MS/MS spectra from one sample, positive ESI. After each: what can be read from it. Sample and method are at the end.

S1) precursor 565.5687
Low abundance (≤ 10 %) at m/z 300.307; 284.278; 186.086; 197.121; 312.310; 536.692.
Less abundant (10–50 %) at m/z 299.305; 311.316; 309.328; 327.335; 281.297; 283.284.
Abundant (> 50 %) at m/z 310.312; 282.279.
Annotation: [M+H]+ of C36H72N2O2; probably N-[2-(hexadecanoylamino)ethyl]octadecanamide, CCCCCCCCCCCCCCCCCC(=O)NCCNC(=O)CCCCCCCCCCCCCCC or a near isomer. Likely class: Fatty Acyls. A better scan would help confirm this. It comes off at 582 s.
Candidates for C36H72N2O2 [M+H]+, with the chance of each: N-[2-(hexadecanoylamino)ethyl]octadecanamide, CCCCCCCCCCCCCCCCCC(=O)NCCNC(=O)CCCCCCCCCCCCCCC: 71%; something else: 29%
Assigned peaks: 282.279: C18H36NO+; 299.305: C18H39N2O+; 310.312: C20H40NO+; 327.335: C20H43N2O+

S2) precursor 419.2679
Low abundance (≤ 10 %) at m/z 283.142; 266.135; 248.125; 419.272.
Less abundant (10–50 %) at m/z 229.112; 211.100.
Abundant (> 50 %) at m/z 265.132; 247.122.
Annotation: Formula candidates: C19H39N4O4S+ (68% of fragment height). It comes off at 368 s.

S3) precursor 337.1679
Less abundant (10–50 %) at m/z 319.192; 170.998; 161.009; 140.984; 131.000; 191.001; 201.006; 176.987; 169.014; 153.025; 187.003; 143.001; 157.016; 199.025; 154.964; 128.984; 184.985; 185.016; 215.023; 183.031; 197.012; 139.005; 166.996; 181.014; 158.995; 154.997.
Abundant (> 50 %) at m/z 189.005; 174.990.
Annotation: Likely metal adduct ion. A better scan would help confirm this. It comes off at 490 s.

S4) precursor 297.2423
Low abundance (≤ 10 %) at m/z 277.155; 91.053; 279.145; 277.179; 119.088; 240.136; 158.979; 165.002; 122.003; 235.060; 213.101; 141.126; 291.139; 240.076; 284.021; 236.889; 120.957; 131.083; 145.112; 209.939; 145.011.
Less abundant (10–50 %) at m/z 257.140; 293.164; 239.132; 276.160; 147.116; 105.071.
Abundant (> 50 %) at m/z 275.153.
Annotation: The ion is C18H33O3+. A better scan would help confirm this. Much of the strong signal is not assigned to this ion. It comes off at 420 s.

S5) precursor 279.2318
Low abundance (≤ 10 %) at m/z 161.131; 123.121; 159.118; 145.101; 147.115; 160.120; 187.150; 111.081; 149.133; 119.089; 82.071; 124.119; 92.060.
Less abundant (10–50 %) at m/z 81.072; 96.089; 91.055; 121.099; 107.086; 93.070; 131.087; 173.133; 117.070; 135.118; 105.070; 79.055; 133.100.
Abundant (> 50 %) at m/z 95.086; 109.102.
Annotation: The ion is C18H31O2+. A better scan would help confirm this. It comes off at 461 s.
Assigned peaks: 93.070: C7H9+; 95.086: C7H11+; 105.070: C8H9+; 107.086: C8H11+; 109.102: C8H13+; 111.081: C7H11O+; 117.070: C9H9+; 145.101: C11H13+; 149.133: C11H17+

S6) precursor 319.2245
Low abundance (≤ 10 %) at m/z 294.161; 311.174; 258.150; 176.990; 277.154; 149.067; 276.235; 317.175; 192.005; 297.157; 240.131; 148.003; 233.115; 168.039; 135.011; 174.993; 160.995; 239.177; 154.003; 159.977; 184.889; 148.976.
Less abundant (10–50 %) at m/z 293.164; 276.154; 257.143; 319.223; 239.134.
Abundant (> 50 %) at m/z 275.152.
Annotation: The ion is C18H32NaO3+. Another ion of the same compound would help confirm this. Much of the strong signal is not assigned to this ion. It comes off at 418 s.

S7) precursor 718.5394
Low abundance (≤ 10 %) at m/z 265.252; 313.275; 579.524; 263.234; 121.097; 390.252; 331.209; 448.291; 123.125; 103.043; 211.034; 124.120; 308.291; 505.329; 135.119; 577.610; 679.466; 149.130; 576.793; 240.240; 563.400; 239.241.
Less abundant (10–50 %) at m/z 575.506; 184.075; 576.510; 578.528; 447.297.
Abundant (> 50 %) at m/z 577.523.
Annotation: The ion is C39H77NO8P+. It comes off at 553 s.

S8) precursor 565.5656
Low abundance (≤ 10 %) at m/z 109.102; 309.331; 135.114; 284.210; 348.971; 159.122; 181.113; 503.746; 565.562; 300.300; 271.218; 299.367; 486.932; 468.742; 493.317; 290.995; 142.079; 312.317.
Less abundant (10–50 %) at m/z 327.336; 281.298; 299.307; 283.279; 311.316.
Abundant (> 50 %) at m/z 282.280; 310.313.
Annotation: [M+H]+ of C36H72N2O2; probably N-[2-(hexadecanoylamino)ethyl]octadecanamide, CCCCCCCCCCCCCCCCCC(=O)NCCNC(=O)CCCCCCCCCCCCCCC or a near isomer. Likely class: Fatty Acyls. A better scan would help confirm this. It comes off at 551 s.
Candidates for C36H72N2O2 [M+H]+, with the chance of each: N-[2-(hexadecanoylamino)ethyl]octadecanamide, CCCCCCCCCCCCCCCCCC(=O)NCCNC(=O)CCCCCCCCCCCCCCC: 74%; something else: 26%
Assigned peaks: 109.102: C8H13+; 135.114: C5H15N2O2+; 282.280: C18H36NO+; 299.307: C18H39N2O+; 327.336: C20H43N2O+; 565.562: C36H73N2O2+ (precursor)

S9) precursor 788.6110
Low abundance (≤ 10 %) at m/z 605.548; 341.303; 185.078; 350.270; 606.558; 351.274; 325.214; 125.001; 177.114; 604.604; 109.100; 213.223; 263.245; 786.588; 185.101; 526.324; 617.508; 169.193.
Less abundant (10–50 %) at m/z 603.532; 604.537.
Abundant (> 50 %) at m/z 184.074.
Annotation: Ion C44H87NO8P+, likely [M+H]+ of C44H86NO8P; structure open. Likely class: Glycerophospholipids. It comes off at 496 s.
Assigned peaks: 184.074: C5H15NO4P+; 350.270: C21H36NO3+; 603.532: C39H71O4+; 605.548: C39H73O4+

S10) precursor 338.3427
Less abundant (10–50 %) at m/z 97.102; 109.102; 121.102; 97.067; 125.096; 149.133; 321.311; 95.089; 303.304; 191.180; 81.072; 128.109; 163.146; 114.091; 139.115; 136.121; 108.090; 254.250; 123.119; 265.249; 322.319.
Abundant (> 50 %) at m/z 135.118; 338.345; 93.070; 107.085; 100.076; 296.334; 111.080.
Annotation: Formula candidates: C22H44NO+ (59% of fragment height). Top candidate: [M+H]+ of C22H43NO. Assuming C22H44NO+: fragment formulas: 303.304 C22H39+, 149.133 C11H17+, 135.118 C10H15+, 125.096 C8H13O+, 121.102 C9H13+, 114.091 C6H12NO+, 111.080 C7H11O+, 109.102 C8H13+, 107.085 C8H11+, 100.076 C5H10NO+, 97.102 C7H13+, 93.070 C7H9+. It comes off at 552 s.

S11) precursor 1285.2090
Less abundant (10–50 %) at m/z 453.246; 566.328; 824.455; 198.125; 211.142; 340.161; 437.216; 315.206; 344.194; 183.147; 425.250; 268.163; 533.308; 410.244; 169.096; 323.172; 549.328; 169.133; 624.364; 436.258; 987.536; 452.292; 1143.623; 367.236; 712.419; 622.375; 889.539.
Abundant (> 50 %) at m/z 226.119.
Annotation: No confident match or formula. It comes off at 312 s.

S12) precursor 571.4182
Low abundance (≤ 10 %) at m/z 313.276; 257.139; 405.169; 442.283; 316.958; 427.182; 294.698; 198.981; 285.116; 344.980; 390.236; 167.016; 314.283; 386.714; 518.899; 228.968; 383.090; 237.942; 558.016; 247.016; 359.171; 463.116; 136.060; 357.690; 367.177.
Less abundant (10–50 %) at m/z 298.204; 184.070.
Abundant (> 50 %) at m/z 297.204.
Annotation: The ion is C30H60NaO8+. A better scan would help confirm this. It comes off at 384 s.
Assigned peaks: 257.139: C13H21O5+

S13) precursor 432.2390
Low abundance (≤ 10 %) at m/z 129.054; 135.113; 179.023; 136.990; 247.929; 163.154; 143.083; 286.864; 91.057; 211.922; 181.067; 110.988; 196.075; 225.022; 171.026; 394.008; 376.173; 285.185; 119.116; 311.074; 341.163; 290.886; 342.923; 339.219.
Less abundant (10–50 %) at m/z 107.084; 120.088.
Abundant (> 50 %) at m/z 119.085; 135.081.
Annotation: Best ion formula, uncertain: C24H34NO6+. It comes off at 351 s.
Assigned peaks: 119.085: C9H11+; 135.081: C9H11O+; 196.075: C13H10NO+; 285.185: C19H25O2+

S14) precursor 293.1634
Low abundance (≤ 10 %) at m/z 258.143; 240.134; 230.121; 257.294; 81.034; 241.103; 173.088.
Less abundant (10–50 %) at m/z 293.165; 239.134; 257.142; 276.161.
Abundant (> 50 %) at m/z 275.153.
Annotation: Neutral losses: H2O to 275.153, 2 H2O to 257.142. Formula candidates: C11H25N4O3S+ (46% of fragment height). It comes off at 423 s.

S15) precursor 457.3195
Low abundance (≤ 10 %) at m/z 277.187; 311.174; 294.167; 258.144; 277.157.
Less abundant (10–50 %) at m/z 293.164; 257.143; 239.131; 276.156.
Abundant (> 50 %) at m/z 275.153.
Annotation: Formula candidates: C24H46N2O4P+ (69% of fragment height). It comes off at 418 s.

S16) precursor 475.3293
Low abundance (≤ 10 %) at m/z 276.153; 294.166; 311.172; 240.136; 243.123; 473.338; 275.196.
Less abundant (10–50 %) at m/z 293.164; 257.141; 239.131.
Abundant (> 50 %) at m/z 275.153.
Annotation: Formula candidates: C24H48N2O5P+ (68% of fragment height). It comes off at 421 s.

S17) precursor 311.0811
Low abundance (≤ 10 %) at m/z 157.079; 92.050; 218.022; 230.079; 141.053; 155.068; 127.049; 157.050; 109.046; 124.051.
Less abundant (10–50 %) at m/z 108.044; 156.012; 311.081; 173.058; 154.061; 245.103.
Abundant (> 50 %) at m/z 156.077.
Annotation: Likely Sulfadimethoxine, COc1cc(NS(=O)(=O)c2ccc(N)cc2)nc(OC)n1 (C12H14N4O4S, [M+H]+). Likely class: Benzene and substituted derivatives. It comes off at 232 s.
Candidates for C12H14N4O4S [M+H]+, with the chance of each: Sulfadimethoxine, COc1cc(NS(=O)(=O)c2ccc(N)cc2)nc(OC)n1: 78%; sulphamoprine, COc1cc(OC)nc(NS(=O)(=O)c2ccc(N)cc2)n1: 9%; Sulfadoxine, COc1ncnc(NS(=O)(=O)c2ccc(N)cc2)c1OC: 5%; something else: 8%
Assigned peaks: 92.050: C6H6N+ from *c1ccc(N)cc1; 108.044: C6H6NO+; 154.061: C6H8N3O2+ from *Nc1cc(OC)nc(OC)n1; 156.012: C6H6NO2S+ from *S(=O)(=O)c1ccc(N)cc1; 156.077: C6H10N3O2+ from *Nc1cc(OC)nc(OC)n1; 173.058: C9H7N3O+•; 218.022: C6H8N3O4S+ from *S(=O)(=O)Nc1cc(OC)nc(OC)n1; 245.103: C12H13N4O2+; 311.081: C12H15N4O4S+ (precursor)

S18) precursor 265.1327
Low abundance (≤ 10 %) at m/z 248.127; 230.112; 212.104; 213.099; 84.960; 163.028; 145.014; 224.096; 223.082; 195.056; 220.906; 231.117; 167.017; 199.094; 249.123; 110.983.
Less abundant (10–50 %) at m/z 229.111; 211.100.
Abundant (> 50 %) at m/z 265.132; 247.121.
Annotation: Best ion formula, uncertain: C17H17N2O+. A better scan would help confirm this. It comes off at 366 s.

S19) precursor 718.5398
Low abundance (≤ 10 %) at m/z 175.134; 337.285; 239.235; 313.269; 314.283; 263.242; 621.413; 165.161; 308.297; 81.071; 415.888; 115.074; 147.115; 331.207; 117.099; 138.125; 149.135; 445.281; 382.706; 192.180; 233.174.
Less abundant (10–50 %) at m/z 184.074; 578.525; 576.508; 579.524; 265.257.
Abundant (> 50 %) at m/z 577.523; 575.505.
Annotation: The ion is C39H77NO8P+. Likely class: Glycerophospholipids. A better scan would help confirm this. It comes off at 558 s.
Assigned peaks: 81.071: C6H9+; 175.134: C9H19O3+; 184.074: C5H15NO4P+; 233.174: C12H25O4+; 314.283: C22H36N+; 331.207: C24H27O+; 337.285: C18H42O3P+; 575.505: C37H67O4+

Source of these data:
Organism: Homo sapiens
Instrument: maXis
This injection: method: positive ESI, C18 RP-UPLC, maXis Impact, 5 uL injection; material: breast milk; clinical group: healthy; extract: methanol-water (4:1)
